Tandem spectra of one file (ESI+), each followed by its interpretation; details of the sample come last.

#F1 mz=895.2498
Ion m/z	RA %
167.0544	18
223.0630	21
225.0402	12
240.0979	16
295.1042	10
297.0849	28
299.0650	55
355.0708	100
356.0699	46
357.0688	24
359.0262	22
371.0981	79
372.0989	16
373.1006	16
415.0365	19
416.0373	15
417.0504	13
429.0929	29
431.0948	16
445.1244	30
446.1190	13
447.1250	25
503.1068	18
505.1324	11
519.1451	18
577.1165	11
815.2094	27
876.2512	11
Reads as siloxane background ion. Confidence 0.95. RT 410 s.

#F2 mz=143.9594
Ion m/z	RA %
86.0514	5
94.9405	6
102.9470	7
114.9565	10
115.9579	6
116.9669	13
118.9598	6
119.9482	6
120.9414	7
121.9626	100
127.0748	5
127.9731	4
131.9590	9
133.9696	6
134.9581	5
Reads as inorganic or metal-containing ion. This scan alone may not settle the call. Confidence 0.76. RT 421 s.

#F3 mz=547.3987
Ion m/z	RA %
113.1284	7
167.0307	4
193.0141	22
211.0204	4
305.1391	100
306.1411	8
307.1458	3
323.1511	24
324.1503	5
C33H55O6+; most likely C33H54O6 as [M+H]+. No structure assigned. This scan alone may not settle the call. Confidence 0.91. RT 430 s.
Ranked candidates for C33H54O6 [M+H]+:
- Tris(2-ethylhexyl)trimellitate, CCCCC(CC)COC(=O)c1ccc(C(=O)OCC(CC)CCCC)c(C(=O)OCC(CC)CCCC)c1: 0.20
- trioctyl benzene-1,2,4-tricarboxylate, CCCCCCCCOC(=O)c1ccc(C(=O)OCCCCCCCC)c(C(=O)OCCCCCCCC)c1: 0.17
- CCCCCC(C)COC(=O)c1ccc(C(=O)OCCC(C)CCCC)c(C(=O)OCCCCC(C)CC)c1: 0.03
- trioctan-2-yl benzene-1,2,4-tricarboxylate, CCCCCCC(C)OC(=O)c1ccc(C(=O)OC(C)CCCCCC)c(C(=O)OC(C)CCCCCC)c1: 0.03
- none of these: 0.57
Assigned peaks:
- m/z 193.0141 C9H5O5+
- m/z 305.1391 C17H21O5+

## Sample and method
Organism or sample type: Homo sapiens
MS platform: maXis
Material: urine
Clinical group: healthy
Data set: DrugMetabolism
